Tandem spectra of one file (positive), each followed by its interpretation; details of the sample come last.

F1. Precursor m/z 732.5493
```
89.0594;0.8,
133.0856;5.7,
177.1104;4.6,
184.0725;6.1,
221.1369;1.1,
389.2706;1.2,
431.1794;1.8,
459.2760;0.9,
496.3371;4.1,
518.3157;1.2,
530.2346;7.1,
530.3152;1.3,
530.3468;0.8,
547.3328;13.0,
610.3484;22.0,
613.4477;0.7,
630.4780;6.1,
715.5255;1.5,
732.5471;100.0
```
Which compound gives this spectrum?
Best ion formula, uncertain: C36H78NO13+. This scan alone may not settle the call. Eluted at 1.3 min.

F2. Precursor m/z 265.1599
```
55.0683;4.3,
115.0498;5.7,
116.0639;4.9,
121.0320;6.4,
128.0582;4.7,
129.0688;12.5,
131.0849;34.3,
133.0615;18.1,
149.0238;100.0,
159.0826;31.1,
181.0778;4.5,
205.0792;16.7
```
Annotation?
Small ions: 131.0849 C10H11+. No formula scored well. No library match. Eluted at 1.4 min.

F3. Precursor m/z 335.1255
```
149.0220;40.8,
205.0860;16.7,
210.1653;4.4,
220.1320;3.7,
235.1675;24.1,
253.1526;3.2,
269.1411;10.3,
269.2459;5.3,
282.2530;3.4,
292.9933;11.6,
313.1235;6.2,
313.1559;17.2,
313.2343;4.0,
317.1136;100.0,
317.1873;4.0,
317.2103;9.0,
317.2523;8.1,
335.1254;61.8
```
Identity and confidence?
Best ion formula, uncertain: C16H24KO5+. Another ion of the same compound would help confirm this. Estimated probability 0.67. Eluted at 1.4 min.
Peak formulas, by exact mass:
205.0860 C12H13O3+
317.1136 C16H22KO4+ loss of H2O
335.1254 C16H24KO5+ precursor

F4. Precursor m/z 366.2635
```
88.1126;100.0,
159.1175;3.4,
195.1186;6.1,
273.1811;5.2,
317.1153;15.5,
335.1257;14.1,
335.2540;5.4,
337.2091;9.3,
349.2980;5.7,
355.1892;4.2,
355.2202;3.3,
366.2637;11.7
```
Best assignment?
Small ions: 88.1126 C5H14N+. Ranked ion formulas (unconfirmed): C21H36NO4+ 0.15. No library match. Eluted at 1.4 min.

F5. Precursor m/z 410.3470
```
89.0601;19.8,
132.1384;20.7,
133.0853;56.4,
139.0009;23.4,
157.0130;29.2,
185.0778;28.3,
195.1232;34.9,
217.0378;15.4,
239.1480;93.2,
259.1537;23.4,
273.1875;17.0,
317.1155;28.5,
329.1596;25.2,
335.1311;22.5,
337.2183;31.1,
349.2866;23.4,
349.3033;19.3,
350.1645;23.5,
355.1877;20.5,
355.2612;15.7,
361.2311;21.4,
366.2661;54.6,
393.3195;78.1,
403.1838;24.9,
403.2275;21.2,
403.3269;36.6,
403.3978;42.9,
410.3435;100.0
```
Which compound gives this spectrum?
Losses from the precursor: NH3 to 393.3195. Small ions: 132.1384 C7H18NO+, 89.0601 C4H9O2+. No formula scored well. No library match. Eluted at 1.4 min.

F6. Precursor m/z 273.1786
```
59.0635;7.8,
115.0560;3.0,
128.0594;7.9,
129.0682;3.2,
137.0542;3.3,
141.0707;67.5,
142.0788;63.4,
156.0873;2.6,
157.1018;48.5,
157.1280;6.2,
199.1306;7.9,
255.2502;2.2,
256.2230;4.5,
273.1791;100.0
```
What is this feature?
No formula scored well. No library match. Eluted at 1.5 min.

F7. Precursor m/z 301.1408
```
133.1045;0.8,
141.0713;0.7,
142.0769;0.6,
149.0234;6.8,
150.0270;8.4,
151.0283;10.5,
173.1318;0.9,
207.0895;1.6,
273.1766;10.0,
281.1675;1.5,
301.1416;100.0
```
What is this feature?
Likely formula C16H22O4 ([M+Na]+, ion C16H22NaO4+). Eluted at 1.5 min.

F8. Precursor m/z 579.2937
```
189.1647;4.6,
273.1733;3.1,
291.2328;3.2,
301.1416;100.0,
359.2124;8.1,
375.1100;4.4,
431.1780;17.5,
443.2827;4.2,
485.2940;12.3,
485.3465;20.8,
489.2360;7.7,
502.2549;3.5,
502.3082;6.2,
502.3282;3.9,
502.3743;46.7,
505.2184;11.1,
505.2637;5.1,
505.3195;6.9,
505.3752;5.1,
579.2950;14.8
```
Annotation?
Best ion formula, uncertain: C32H44NaO8+. Estimated probability 0.83. Eluted at 1.5 min.
Peak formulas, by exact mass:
189.1647 C14H21+
301.1416 C16H22NaO4+
505.2184 C28H34NaO7+ loss of C4H10O
579.2950 C32H44NaO8+ precursor

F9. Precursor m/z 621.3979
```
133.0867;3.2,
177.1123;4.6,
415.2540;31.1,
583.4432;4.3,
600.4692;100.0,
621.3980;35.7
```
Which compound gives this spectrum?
The ion is C30H62KO10+. Another ion of the same compound would help confirm this. Some main peaks are unassigned, so the spectrum may be mixed. Eluted at 1.5 min.

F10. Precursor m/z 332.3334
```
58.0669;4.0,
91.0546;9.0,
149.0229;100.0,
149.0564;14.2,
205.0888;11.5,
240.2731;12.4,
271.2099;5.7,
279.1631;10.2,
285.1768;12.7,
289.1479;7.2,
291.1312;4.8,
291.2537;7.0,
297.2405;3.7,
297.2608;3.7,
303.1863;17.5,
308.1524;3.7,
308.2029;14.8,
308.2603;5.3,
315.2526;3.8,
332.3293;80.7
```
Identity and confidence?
Best ion formula, uncertain: C23H42N+. This scan alone may not settle the call. Some main peaks are unassigned, so the spectrum may be mixed. Eluted at 1.5 min.

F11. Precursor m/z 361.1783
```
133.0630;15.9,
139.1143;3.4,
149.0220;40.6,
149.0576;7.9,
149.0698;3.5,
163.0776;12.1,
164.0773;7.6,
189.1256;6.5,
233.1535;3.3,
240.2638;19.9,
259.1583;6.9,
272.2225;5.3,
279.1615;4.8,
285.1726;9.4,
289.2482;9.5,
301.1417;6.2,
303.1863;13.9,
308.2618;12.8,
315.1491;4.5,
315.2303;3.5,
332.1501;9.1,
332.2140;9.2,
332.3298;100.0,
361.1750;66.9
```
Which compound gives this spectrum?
Best ion formula, uncertain: C22H26NaO3+. Another ion of the same compound would help confirm this. Some main peaks are unassigned, so the spectrum may be mixed. Eluted at 1.5 min.

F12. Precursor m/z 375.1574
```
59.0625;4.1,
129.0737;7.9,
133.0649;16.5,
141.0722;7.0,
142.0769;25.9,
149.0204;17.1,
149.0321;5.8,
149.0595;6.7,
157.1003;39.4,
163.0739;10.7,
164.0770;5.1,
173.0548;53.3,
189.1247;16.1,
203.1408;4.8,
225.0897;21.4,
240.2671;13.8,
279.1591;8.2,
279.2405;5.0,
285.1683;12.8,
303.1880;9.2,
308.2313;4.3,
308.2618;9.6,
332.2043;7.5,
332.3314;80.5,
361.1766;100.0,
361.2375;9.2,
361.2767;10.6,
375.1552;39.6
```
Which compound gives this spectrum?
Small ions: 173.0548 C6H9N2O4+, 157.1003 C12H13+. No formula scored well. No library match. Eluted at 1.5 min.

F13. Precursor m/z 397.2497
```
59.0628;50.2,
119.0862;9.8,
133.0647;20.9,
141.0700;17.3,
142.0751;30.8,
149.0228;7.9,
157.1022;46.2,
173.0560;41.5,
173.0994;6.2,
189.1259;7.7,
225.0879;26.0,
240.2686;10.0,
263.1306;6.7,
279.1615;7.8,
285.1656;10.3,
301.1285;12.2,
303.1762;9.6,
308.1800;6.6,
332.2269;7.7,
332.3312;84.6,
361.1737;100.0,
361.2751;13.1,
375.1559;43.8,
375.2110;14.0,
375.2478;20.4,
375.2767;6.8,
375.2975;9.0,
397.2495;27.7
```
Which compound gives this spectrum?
Best ion formula, uncertain: C24H33N2O3+. This scan alone may not settle the call. Some main peaks are unassigned, so the spectrum may be mixed. Eluted at 1.5 min.

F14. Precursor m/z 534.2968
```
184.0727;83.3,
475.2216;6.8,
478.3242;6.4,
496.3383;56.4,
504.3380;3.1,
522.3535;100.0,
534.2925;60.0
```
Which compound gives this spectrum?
Best ion formula, uncertain: C24H50KNO7P+. Some main peaks are unassigned, so the spectrum may be mixed. Eluted at 1.5 min.

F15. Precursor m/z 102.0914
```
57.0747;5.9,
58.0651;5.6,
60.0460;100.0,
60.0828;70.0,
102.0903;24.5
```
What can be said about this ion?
Best ion formula, uncertain: C5H12NO+. Some main peaks are unassigned, so the spectrum may be mixed. Eluted at 1.5 min.

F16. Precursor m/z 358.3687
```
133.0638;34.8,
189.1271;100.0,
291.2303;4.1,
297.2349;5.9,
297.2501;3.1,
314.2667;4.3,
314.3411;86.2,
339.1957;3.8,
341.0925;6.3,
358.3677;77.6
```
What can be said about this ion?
Best ion formula, uncertain: C22H48NO2+. This scan alone may not settle the call. Eluted at 1.5 min.

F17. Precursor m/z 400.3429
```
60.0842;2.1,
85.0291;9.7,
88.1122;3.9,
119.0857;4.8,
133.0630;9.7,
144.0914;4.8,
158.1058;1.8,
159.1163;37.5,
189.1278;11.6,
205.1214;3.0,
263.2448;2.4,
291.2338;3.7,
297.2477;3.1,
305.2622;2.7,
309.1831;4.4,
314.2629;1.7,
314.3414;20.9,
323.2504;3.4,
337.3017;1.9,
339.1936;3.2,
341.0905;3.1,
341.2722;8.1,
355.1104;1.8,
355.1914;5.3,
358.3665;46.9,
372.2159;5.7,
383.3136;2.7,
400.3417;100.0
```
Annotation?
Best ion formula, uncertain: C23H46NO4+. Class: Fatty Acyls. Estimated probability 0.86. Eluted at 1.6 min.
Peak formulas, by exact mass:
85.0291 C4H5O2+
88.1122 C5H14N+
119.0857 C9H11+
159.1163 C12H15+
189.1278 C13H17O+
205.1214 C13H17O2+
314.3414 C20H44NO+ loss of C3H2O3
383.3136 C23H43O4+ loss of NH3
400.3417 C23H46NO4+ precursor

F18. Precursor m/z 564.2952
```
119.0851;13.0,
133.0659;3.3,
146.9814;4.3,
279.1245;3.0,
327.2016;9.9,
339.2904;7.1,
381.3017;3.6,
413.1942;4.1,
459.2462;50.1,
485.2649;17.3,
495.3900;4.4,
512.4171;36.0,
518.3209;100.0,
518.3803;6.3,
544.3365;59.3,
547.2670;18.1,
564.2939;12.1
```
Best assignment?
Losses from the precursor: NH3 to 547.2670. Small ions: 119.0851 C9H11+. No formula scored well. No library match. Eluted at 1.6 min.

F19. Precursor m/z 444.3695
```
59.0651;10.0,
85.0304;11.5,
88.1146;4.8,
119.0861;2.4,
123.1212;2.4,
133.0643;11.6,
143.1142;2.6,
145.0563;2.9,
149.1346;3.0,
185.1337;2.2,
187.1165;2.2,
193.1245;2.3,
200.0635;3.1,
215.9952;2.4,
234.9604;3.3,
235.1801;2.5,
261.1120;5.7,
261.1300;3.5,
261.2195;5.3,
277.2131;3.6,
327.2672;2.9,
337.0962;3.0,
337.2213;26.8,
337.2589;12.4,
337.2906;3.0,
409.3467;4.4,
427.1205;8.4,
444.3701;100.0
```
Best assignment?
Small ions: 119.0861 C9H11+. No formula scored well. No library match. Eluted at 1.6 min.

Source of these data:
Source: Mus musculus
Genotype: Abca1/Abcg1 double knockout, cone specific
Time: 1 year old
Material: retinal tissue
Project: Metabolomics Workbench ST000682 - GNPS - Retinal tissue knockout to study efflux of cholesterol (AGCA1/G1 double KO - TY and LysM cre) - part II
Tags: Metabolomics Workbench, ST000682, MS analysis
MassIVE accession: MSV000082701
